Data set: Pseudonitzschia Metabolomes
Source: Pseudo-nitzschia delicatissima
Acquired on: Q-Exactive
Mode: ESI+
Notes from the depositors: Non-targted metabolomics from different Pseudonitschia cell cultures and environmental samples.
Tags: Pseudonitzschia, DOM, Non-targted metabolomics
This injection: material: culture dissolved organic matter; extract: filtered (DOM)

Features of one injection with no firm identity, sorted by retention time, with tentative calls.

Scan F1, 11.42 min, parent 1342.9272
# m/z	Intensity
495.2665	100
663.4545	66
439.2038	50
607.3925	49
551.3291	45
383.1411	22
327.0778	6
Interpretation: [2M+NH4]+ of C42H63O4P, probably Tris(2,4-di-tert-butylphenyl)phosphate, CC(C)(C)c1ccc(OP(=O)(Oc2ccc(C(C)(C)C)cc2C(C)(C)C)Oc2ccc(C(C)(C)C)cc2C(C)(C)C)c(C(C)(C)C)c1. Another ion of the same compound would help confirm this. Confidence 0.74.
Peak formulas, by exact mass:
  495.2665 C30H40O4P+
  439.2038 C26H32O4P+
  383.1411 C22H24O4P+
  327.0778 C18H16O4P+

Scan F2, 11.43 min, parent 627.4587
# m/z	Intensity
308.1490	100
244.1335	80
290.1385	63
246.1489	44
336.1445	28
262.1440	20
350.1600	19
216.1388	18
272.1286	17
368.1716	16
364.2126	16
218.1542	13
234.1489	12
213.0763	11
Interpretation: Tentative formulas, best first: C34H63N2O8+, score 0.70. If C34H63N2O8+: peaks explained: 336.1445 C17H22NO6+, 308.1490 C16H22NO5+, 290.1385 C16H20NO4+, 272.1286 C16H18NO3+, 262.1440 C15H20NO3+, 246.1489 C15H20NO2+, 244.1335 C15H18NO2+, 234.1489 C14H20NO2+, 218.1542 C14H20NO+, 216.1388 C14H18NO+, 213.0763 C10H13O5+. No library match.

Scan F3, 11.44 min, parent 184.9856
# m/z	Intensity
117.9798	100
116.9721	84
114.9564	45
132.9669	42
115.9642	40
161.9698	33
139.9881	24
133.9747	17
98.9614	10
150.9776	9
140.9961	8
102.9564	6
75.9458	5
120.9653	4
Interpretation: Likely inorganic or metal-containing ion. Confidence 0.80.

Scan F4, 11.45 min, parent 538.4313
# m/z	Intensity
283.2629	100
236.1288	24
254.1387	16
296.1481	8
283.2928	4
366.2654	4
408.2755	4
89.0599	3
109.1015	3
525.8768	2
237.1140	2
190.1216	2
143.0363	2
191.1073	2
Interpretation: Tentative composition C28H60NO8+. Confidence 0.51.
Peak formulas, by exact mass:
  283.2629 C18H35O2+
  254.1387 C13H20NO4+
  236.1288 C13H18NO3+

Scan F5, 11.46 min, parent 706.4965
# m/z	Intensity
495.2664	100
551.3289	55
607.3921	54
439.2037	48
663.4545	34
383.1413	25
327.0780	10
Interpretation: Tentative formulas, best first: C44H69NO4P+, score 0.11. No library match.

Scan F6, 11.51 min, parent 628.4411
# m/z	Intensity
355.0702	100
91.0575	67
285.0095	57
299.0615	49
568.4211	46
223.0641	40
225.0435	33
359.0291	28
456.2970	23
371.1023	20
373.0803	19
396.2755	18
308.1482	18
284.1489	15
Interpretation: Tentative composition C34H62NO9+. A better scan would help confirm this.

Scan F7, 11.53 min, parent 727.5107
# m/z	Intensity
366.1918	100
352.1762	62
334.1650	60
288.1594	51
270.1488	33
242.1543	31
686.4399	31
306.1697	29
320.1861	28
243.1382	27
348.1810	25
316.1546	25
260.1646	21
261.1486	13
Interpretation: Tentative formulas, best first: C39H71N2O10+, score 0.34. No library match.

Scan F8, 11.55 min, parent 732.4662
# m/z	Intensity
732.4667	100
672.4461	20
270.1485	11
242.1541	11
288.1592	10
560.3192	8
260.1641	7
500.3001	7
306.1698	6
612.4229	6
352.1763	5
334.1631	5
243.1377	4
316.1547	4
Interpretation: Neutral losses: C2H4O2 to 672.4461. Tentative formulas, best first: C39H67NNaO10+, score 0.24. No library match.

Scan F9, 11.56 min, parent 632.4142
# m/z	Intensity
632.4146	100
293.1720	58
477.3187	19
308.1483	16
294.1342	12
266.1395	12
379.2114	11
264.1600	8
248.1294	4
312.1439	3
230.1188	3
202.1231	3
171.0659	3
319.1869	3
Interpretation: Tentative composition C34H59NNaO8+. Another ion of the same compound would help confirm this. Confidence 0.51.
Peak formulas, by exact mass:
  632.4146 C34H59NNaO8+ precursor
  477.3187 C26H46NaO6+
  379.2114 C21H31O6+
  312.1439 C15H22NO6+
  294.1342 C15H20NO5+
  293.1720 C15H26NaO4+
  266.1395 C14H20NO4+
  264.1600 C15H22NO3+
  248.1294 C14H18NO3+
  230.1188 C14H16NO2+
  202.1231 C13H16NO+
  171.0659 C8H11O4+

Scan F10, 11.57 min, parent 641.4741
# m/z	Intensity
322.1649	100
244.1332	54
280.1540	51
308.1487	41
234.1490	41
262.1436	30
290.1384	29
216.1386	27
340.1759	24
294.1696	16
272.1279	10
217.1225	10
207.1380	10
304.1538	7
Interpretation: Tentative formulas, best first: C35H65N2O8+, score 0.61. If C35H65N2O8+: peaks explained: 340.1759 C17H26NO6+, 322.1649 C17H24NO5+, 308.1487 C16H22NO5+, 304.1538 C17H22NO4+, 294.1696 C16H24NO4+, 290.1384 C16H20NO4+, 280.1540 C15H22NO4+, 272.1279 C16H18NO3+, 262.1436 C15H20NO3+, 244.1332 C15H18NO2+, 234.1490 C14H20NO2+, 217.1225 C14H17O2+, 216.1386 C14H18NO+, 207.1380 C13H19O2+. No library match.

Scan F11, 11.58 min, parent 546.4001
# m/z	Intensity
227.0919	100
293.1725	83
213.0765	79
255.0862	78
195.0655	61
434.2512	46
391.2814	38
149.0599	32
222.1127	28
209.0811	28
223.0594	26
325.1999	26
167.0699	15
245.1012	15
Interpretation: The ion is C29H56NO8+. A better scan would help confirm this. Confidence 0.92.
Peak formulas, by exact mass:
  255.0862 C12H15O6+
  245.1012 C11H17O6+
  227.0919 C11H15O5+
  223.0594 C11H11O5+
  222.1127 C12H16NO3+
  213.0765 C10H13O5+
  209.0811 C11H13O4+
  195.0655 C10H11O4+
  167.0699 C9H11O3+
  149.0599 C9H9O2+

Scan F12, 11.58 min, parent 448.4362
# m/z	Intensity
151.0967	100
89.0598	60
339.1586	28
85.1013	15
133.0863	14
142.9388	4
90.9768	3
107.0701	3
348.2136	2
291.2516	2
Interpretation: Ion C26H58NO4+, likely [M+NH4]+ of C26H54O4; structure open. Likely class: Organooxygen compounds. Confidence 0.89.
Peak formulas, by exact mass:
  151.0967 C6H15O4+
  85.1013 C6H13+
Ranked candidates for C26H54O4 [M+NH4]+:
  2-[2-(2-icosoxyethoxy)ethoxy]ethanol, CCCCCCCCCCCCCCCCCCCCOCCOCCOCCO, p=0.30
  1-[2-[2-(2-decoxyethoxy)ethoxy]ethoxy]decane, CCCCCCCCCCOCCOCCOCCOCCCCCCCCCC, p=0.30
  CC(C)CCCC(C)CCCC(C)CCCC(C)CCOCCOCCOCCO, p=0.05
  CC(C)CCCC(C)CCOCCOCCOCCOCCC(C)CCCC(C)C, p=0.04
  other, p=0.31

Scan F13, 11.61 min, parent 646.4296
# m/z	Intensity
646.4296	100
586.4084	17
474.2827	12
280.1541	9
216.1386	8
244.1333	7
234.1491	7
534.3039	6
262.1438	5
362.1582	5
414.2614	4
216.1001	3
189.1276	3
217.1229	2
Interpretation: Ion C35H61NNaO8+, likely [M+Na]+ of C35H61NO8; structure open. Confidence 0.75.
Peak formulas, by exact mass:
  646.4296 C35H61NNaO8+ precursor
  586.4084 C33H57NNaO6+ loss of C2H4O2
  534.3039 C27H45NNaO8+
  474.2827 C25H41NNaO6+
  414.2614 C23H37NNaO4+
  362.1582 C17H25NNaO6+
  280.1541 C15H22NO4+
  262.1438 C15H20NO3+
  244.1333 C15H18NO2+
  234.1491 C14H20NO2+
  217.1229 C14H17O2+
  216.1386 C14H18NO+
  216.1001 C11H15NNaO2+
  189.1276 C13H17O+

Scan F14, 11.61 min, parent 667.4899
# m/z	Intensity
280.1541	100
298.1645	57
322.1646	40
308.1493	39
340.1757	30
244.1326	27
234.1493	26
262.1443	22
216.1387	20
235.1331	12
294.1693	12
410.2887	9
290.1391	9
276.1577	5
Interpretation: Tentative composition C37H67N2O8+. Confidence 0.53.
Peak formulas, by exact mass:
  340.1757 C17H26NO6+
  322.1646 C17H24NO5+
  308.1493 C16H22NO5+
  298.1645 C15H24NO5+
  294.1693 C16H24NO4+
  290.1391 C16H20NO4+
  280.1541 C15H22NO4+
  262.1443 C15H20NO3+
  244.1326 C15H18NO2+
  235.1331 C14H19O3+
  234.1493 C14H20NO2+
  216.1387 C14H18NO+

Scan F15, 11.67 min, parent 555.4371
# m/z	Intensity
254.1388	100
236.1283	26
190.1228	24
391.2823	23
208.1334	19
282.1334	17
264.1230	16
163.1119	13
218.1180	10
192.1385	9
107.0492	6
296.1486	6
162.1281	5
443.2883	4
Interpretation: Tentative formulas, best first: C31H59N2O6+, score 0.70. If right, neutral C31H55NO6, [M+NH4]+. If C31H59N2O6+: assigned ions: 391.2823 C19H39N2O6+, 296.1486 C15H22NO5+, 282.1334 C14H20NO5+, 264.1230 C14H18NO4+, 254.1388 C13H20NO4+, 236.1283 C13H18NO3+, 218.1180 C13H16NO2+, 208.1334 C12H18NO2+, 192.1385 C12H18NO+, 190.1228 C12H16NO+, 163.1119 C11H15O+, 162.1281 C11H16N+, 107.0492 C7H7O+. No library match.

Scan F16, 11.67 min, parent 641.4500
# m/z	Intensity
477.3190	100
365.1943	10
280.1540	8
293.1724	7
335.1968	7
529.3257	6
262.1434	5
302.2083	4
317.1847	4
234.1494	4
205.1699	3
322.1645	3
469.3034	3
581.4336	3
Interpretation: Tentative composition C36H62N2NaO6+. Another ion of the same compound would help confirm this. Confidence 0.68.
Peak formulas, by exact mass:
  529.3257 C28H46N2NaO6+
  477.3190 C26H46NaO6+
  365.1943 C18H30NaO6+
  335.1968 C18H27N2O4+
  302.2083 C17H29NNaO2+
  280.1540 C15H22NO4+
  262.1434 C15H20NO3+

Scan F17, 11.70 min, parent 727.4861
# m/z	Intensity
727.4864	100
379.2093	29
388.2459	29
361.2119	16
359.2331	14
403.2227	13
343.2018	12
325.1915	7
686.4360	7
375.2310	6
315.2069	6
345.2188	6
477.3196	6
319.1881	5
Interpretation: Tentative composition C40H68N2NaO8+. Another ion of the same compound would help confirm this. Confidence 0.58.
Peak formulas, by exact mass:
  727.4864 C40H68N2NaO8+ precursor
  403.2227 C22H31N2O5+
  388.2459 C21H35NNaO4+
  361.2119 C20H29N2O4+
  359.2331 C21H31N2O3+
  343.2018 C20H27N2O3+
  325.1915 C20H25N2O2+
  315.2069 C19H27N2O2+

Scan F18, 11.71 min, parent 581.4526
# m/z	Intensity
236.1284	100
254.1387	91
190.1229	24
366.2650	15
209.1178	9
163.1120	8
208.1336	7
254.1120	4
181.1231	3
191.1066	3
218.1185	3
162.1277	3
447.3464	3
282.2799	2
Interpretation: Tentative composition C33H61N2O6+. Confidence 0.65.
Peak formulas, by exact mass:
  366.2650 C21H36NO4+
  254.1387 C13H20NO4+
  236.1284 C13H18NO3+
  209.1178 C12H17O3+
  208.1336 C12H18NO2+
  190.1229 C12H16NO+
  163.1120 C11H15O+

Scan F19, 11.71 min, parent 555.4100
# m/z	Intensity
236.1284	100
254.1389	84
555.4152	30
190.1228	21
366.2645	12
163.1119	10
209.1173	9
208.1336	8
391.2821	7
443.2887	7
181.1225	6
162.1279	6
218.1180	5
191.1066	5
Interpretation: Fragments with one fitting formula: 163.1119 C11H15O+, 162.1279 C11H16N+. No confident formula. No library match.

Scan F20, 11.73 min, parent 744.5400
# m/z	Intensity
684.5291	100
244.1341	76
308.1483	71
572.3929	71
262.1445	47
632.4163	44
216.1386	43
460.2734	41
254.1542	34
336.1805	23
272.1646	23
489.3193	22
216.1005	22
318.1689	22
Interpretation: Tentative formulas, best first: C37H79NO11P+, score 0.20. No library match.

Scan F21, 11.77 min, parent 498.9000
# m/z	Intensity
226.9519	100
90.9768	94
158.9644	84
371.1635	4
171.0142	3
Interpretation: Likely salt cluster ion: C7H3O10F6Na6+. Confidence 0.96.

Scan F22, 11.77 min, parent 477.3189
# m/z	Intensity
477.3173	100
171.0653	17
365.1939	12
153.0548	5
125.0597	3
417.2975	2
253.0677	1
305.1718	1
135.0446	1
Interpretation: Ion C26H46NaO6+, likely [M+Na]+ of C26H46O6; structure open. Confidence 0.89.
Peak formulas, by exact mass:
  477.3173 C26H46NaO6+ precursor
  417.2975 C24H42NaO4+ loss of C2H4O2
  365.1939 C18H30NaO6+
  305.1718 C16H26NaO4+
  253.0677 C10H14NaO6+
  171.0653 C8H11O4+
  153.0548 C8H9O3+
  135.0446 C8H7O2+
  125.0597 C7H9O2+
Ranked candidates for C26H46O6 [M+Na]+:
  CCCCC(CC)COC(=O)C1CCC(OC(C)=O)CC1C(=O)OCC(CC)CCCC (in silico), p=0.06
  CCCCC(CC)COC(=O)C1CC(OC(C)=O)CC(C(=O)OCC(CC)CCCC)C1 (in silico), p=0.04
  other, p=0.90

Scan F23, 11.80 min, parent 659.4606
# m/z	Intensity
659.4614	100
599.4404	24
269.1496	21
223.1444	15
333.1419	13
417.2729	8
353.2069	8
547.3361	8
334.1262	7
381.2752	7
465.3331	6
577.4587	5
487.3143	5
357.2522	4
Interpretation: Tentative composition C36H64N2NaO7+. Confidence 0.59.
Peak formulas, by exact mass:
  659.4614 C36H64N2NaO7+ precursor
  599.4404 C34H60N2NaO5+ loss of C2H4O2
  577.4587 C34H61N2O5+ loss of C2H3NaO2
  547.3361 C28H48N2NaO7+
  487.3143 C26H44N2NaO5+
  417.2729 C22H38N2NaO4+
  357.2522 C20H34N2NaO2+
  353.2069 C18H29N2O5+
  334.1262 C15H21NNaO6+
  333.1419 C15H22N2NaO5+
  269.1496 C13H21N2O4+
  223.1444 C12H19N2O2+

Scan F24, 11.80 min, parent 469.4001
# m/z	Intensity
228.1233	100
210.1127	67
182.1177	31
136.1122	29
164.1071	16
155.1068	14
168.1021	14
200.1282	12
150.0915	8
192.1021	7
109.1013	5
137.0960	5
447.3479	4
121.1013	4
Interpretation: Tentative formulas, best first: C27H53N2O4+, score 0.81. If right, neutral C27H52N2O4, [M+H]+. If C27H53N2O4+: fragments: 228.1233 C11H18NO4+, 210.1127 C11H16NO3+, 200.1282 C10H18NO3+, 192.1021 C11H14NO2+, 182.1177 C10H16NO2+, 168.1021 C9H14NO2+, 164.1071 C10H14NO+, 155.1068 C9H15O2+, 150.0915 C9H12NO+, 137.0960 C9H13O+, 136.1122 C9H14N+, 109.1013 C8H13+. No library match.

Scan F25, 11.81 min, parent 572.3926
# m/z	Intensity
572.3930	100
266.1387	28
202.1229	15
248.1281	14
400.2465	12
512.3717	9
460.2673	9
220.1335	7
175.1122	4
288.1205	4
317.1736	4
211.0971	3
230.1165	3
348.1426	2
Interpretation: Neutral losses: C2H4O2 to 512.3717. Tentative formulas, best first: C27H59NO9P+, score 0.15. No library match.

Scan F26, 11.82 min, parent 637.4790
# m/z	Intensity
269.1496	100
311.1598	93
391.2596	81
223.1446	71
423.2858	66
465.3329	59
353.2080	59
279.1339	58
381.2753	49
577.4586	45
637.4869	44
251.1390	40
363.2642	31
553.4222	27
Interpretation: Ion C36H65N2O7+, likely [M+H]+ of C36H64N2O7; structure open. Another ion of the same compound would help confirm this. Confidence 0.80.
Peak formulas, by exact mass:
  637.4869 C36H65N2O7+ precursor
  577.4586 C34H61N2O5+ loss of C2H4O2
  553.4222 C31H57N2O6+ loss of C5H8O
  465.3329 C26H45N2O5+
  423.2858 C23H39N2O5+
  391.2596 C22H35N2O4+
  381.2753 C21H37N2O4+
  363.2642 C21H35N2O3+
  353.2080 C18H29N2O5+
  311.1598 C15H23N2O5+
  279.1339 C14H19N2O4+
  269.1496 C13H21N2O4+
  251.1390 C13H19N2O3+
  223.1446 C12H19N2O2+

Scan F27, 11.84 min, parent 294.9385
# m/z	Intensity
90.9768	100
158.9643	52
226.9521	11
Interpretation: Likely inorganic or metal-containing ion. Confidence 0.80.

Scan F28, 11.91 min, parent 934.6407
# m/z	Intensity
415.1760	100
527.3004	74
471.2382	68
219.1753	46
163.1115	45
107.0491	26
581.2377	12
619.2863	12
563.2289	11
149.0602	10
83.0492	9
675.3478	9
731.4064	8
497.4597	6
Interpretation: Tentatively CC(C)(C)c1cc(CCC(=O)OCC(CO)(COC(=O)CCc2cc(C(C)(C)C)c(O)c(C(C)(C)C)c2)COC(=O)CCc2cc(C(C)(C)C)c(O)c(C(C)(C)C)c2)cc(C(C)(C)C)c1O (C56H84O10, [M+NH4]+). Confidence 0.62.
Peak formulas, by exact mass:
  581.2377 C32H37O10+
  527.3004 C31H43O7+
  471.2382 C27H35O7+
  415.1760 C23H27O7+
  219.1753 C15H23O+
  163.1115 C11H15O+
  149.0602 C9H9O2+
  107.0491 C7H7O+
  83.0492 C5H7O+
Ranked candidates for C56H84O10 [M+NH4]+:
  CC(C)(C)c1cc(CCC(=O)OCC(CO)(COC(=O)CCc2cc(C(C)(C)C)c(O)c(C(C)(C)C)c2)COC(=O)CCc2cc(C(C)(C)C)c(O)c(C(C)(C)C)c2)cc(C(C)(C)C)c1O, p=0.62
  other, p=0.38

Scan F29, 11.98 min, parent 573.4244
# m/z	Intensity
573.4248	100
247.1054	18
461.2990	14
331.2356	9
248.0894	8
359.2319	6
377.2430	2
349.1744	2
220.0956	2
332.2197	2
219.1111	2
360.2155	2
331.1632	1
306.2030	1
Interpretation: Tentative composition C32H58N2NaO5+. Confidence 0.69.
Peak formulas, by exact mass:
  573.4248 C32H58N2NaO5+ precursor
  461.2990 C24H42N2NaO5+
  360.2155 C19H31NNaO4+
  359.2319 C19H32N2NaO3+
  349.1744 C16H26N2NaO5+
  332.2197 C18H31NNaO3+
  331.2356 C18H32N2NaO2+
  331.1632 C16H24N2NaO4+
  306.2030 C16H29NNaO3+
  248.0894 C11H15NNaO4+
  247.1054 C11H16N2NaO3+
  220.0956 C10H15NNaO3+
  219.1111 C10H16N2NaO2+
